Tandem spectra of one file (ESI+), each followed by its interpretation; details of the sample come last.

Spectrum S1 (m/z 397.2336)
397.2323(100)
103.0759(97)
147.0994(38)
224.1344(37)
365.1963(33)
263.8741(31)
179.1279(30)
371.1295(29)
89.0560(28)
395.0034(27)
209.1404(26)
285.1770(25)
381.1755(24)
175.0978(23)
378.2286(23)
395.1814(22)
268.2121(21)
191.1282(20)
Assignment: No formula scored well. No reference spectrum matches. Retention time: 250 s.

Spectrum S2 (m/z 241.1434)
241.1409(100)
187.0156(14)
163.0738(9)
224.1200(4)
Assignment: Ion formula C11H22NaO4+; adduct and structure open. This ion alone may not settle the call. Retention time: 254 s.

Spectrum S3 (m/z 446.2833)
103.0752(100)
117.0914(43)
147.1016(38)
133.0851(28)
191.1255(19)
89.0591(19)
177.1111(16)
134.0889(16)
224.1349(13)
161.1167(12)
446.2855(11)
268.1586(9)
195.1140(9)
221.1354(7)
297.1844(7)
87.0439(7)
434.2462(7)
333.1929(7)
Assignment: Fragments with one fitting formula: 89.0591 C4H9O2+, 87.0439 C4H7O2+. Often a marker: 89.0591 (polyethylene glycol unit); isomers are possible. No formula scored well. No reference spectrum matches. Retention time: 266 s.

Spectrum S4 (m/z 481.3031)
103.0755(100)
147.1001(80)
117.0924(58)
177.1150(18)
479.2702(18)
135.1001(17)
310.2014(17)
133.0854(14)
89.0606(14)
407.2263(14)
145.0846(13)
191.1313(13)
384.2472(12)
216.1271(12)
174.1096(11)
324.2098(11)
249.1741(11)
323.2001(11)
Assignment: Fragments with one fitting formula: 135.1001 C6H15O3+, 89.0606 C4H9O2+. No formula scored well. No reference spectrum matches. Retention time: 268 s.

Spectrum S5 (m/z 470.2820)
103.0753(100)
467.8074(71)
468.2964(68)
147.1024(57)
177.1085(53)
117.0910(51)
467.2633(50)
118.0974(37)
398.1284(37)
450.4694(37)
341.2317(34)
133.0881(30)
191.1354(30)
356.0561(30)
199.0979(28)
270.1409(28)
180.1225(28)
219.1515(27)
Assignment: Fragments with one fitting formula: 118.0974 C4H12N3O+. No formula scored well. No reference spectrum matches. Retention time: 269 s.

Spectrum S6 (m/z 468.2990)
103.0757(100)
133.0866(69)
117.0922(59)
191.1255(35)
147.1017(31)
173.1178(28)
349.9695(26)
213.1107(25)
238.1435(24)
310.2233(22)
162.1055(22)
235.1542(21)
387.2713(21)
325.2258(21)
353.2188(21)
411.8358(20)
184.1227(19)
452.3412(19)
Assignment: Tentative formulas, best first: C25H42NO7+, score 0.14. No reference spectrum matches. Retention time: 269 s.

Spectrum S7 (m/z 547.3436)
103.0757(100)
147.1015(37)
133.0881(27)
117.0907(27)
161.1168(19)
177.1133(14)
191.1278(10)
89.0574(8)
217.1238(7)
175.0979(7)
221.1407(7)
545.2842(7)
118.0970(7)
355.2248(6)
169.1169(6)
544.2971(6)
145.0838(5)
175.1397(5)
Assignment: Fragments with one fitting formula: 118.0970 C4H12N3O+. Tentative formulas, best first: C24H47N6O8+, score 0.10. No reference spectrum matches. Retention time: 270 s.

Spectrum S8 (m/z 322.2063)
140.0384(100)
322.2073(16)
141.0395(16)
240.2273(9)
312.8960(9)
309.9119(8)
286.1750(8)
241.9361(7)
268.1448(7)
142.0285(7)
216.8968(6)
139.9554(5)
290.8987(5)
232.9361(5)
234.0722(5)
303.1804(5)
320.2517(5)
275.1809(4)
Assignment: Ion C15H32NO4S+, likely [M+H]+ of C15H31NO4S; structure open. Class: Fatty Acyls. This scan alone may not settle the call. (p = 0.87). Retention time: 298 s.
Candidates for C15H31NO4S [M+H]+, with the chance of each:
- 2-[dodecanoyl(methyl)amino]ethanesulfonic acid, CCCCCCCCCCCC(=O)N(C)CCS(=O)(=O)O: 0.41
- none of these: 0.59
Peak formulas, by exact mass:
- 322.2073 C15H32NO4S+ precursor
- 140.0384 C3H10NO3S+

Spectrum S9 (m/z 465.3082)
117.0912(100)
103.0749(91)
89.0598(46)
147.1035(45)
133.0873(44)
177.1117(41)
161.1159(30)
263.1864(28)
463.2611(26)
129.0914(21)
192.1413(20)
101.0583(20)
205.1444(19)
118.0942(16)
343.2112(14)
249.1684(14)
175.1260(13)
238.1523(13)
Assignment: Fragments with one fitting formula: 89.0598 C4H9O2+. Often a marker: 89.0598 (polyethylene glycol unit); isomers are possible. No formula scored well. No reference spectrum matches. Retention time: 323 s.

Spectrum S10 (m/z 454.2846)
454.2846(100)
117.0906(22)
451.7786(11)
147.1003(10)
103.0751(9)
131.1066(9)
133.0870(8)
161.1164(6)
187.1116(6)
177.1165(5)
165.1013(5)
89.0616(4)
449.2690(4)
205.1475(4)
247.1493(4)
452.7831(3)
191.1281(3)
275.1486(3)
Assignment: Fragments with one fitting formula: 89.0616 C4H9O2+. Often a marker: 89.0616 (polyethylene glycol unit); isomers are possible. No formula scored well. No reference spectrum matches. Retention time: 324 s.

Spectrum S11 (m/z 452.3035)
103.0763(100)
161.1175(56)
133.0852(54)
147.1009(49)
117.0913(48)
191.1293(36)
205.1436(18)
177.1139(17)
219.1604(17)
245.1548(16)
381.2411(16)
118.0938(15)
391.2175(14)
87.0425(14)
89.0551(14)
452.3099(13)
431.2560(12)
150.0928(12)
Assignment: Fragments with one fitting formula: 87.0425 C4H7O2+. Tentative formulas, best first: C25H42NO6+, score 0.33. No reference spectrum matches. Retention time: 324 s.

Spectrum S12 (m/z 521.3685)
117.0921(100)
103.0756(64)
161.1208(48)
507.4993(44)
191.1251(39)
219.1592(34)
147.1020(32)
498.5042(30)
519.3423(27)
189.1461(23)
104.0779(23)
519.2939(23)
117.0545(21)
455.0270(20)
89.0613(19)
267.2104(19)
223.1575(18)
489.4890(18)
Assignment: Fragments with one fitting formula: 117.0545 C5H9O3+, 89.0613 C4H9O2+. Often a marker: 89.0613 (polyethylene glycol unit); isomers are possible. No formula scored well. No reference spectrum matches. Retention time: 351 s.

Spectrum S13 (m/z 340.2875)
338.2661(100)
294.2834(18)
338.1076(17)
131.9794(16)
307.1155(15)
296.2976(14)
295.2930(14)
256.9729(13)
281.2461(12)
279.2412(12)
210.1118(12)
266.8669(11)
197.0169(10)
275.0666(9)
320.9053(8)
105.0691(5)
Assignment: Ion formula C20H38NO3+; adduct and structure open. This scan alone may not settle the call. Retention time: 357 s.

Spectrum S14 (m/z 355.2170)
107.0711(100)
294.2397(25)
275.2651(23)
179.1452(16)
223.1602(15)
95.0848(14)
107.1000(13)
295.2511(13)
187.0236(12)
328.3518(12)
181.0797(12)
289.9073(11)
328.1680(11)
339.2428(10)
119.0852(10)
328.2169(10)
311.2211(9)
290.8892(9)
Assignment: Best ion formula, uncertain: C16H35O6S+. This scan alone may not settle the call. Retention time: 364 s.

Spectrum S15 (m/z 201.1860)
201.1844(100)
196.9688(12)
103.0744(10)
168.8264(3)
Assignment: Best ion formula, uncertain: C12H25O2+. Retention time: 377 s.

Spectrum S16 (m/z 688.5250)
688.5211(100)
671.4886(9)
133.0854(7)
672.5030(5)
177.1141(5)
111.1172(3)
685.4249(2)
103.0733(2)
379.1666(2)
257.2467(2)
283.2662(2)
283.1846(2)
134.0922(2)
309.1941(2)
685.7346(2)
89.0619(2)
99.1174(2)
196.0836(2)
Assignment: Fragments with one fitting formula: 111.1172 C8H15+, 99.1174 C7H15+. No formula scored well. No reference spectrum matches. Retention time: 395 s.

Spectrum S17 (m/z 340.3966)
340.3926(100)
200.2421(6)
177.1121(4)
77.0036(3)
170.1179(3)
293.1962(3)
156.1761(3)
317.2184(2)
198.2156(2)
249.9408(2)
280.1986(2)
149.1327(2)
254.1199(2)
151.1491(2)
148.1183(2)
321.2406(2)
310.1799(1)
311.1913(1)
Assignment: Best ion formula, uncertain: C23H50N+. This scan alone may not settle the call. Retention time: 405 s.

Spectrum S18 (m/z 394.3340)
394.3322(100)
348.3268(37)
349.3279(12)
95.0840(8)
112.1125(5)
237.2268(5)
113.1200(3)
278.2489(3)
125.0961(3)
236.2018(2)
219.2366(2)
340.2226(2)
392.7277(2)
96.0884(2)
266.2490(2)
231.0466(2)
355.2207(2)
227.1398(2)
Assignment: Best ion formula, uncertain: C24H44NO3+. (p = 0.67). Retention time: 408 s.
Peak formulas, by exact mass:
- 394.3322 C24H44NO3+ precursor
- 348.3268 C23H42NO+ (CH2O2 lost)
- 278.2489 C18H32NO+
- 266.2490 C17H32NO+
- 236.2018 C15H26NO+
- 125.0961 C8H13O+
- 112.1125 C7H14N+
- 95.0840 C7H11+

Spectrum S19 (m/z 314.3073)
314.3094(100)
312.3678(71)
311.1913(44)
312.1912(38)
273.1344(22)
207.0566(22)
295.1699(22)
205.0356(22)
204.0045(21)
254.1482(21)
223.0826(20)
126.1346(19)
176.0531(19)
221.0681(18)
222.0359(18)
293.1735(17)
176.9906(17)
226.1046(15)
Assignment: Best ion formula, uncertain: C19H40NO2+. This scan alone may not settle the call. Some main peaks are unassigned, so the spectrum may be mixed. Retention time: 431 s.

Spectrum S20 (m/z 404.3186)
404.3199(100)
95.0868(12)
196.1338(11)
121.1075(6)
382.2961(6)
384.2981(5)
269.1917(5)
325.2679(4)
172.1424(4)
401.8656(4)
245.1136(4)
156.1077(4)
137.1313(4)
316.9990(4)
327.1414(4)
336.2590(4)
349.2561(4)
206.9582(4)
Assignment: Precursor loses C5H8 to 336.2590. Fragments with one fitting formula: 95.0868 C7H11+. No formula scored well. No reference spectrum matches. Retention time: 442 s.

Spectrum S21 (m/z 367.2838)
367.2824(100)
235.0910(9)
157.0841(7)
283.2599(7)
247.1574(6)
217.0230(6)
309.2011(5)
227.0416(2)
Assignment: Best ion formula, uncertain: C20H40NaO4+. This ion alone may not settle the call. Retention time: 453 s.

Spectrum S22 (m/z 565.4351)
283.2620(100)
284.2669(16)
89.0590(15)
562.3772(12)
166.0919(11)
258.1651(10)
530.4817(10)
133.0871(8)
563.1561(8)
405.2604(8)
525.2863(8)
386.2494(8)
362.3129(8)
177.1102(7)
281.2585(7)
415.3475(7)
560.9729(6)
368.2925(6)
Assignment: Best ion formula, uncertain: C30H61O9+. This scan alone may not settle the call. (p = 0.81). Retention time: 458 s.
Peak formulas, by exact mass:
- 283.2620 C18H35O2+
- 133.0871 C6H13O3+
- 89.0590 C4H9O2+

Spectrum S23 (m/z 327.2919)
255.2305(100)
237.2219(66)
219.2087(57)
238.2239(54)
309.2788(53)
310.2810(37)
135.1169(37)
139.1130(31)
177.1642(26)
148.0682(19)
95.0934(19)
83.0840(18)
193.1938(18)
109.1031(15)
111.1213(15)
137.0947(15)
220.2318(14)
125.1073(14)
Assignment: Precursor loses H2O to 309.2788. Tentative formulas, best first: C20H39O3+, score 0.85. Assuming C20H39O3+: fragments: 309.2788 C20H37O2+, 255.2305 C16H31O2+, 237.2219 C16H29O+, 193.1938 C14H25+, 177.1642 C13H21+, 139.1130 C9H15O+, 137.0947 C9H13O+, 135.1169 C10H15+, 109.1031 C8H13+, 83.0840 C6H11+. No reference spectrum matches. Retention time: 461 s.

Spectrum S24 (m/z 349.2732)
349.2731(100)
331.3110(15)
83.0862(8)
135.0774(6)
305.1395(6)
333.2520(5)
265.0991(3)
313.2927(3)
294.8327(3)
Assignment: Best ion formula, uncertain: C20H38NaO3+. This ion alone may not settle the call. Retention time: 462 s.

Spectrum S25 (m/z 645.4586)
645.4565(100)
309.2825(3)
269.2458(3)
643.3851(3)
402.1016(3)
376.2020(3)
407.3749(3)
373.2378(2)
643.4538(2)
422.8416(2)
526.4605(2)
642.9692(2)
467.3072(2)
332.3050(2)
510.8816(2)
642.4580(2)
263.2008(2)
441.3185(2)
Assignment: Best ion formula, uncertain: C33H66NaO10+. This ion alone may not settle the call. Retention time: 469 s.

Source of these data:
Organism or sample type: Homo sapiens
Acquired on: maXis
Sample metadata: method: C18 reverse phase, ESI positive, maXis; extract: ethanol-water 1:1; material: facial skin swab; clinical group: healthy
Study: Shiseido skin samples
Keywords: skin, beauty products
MassIVE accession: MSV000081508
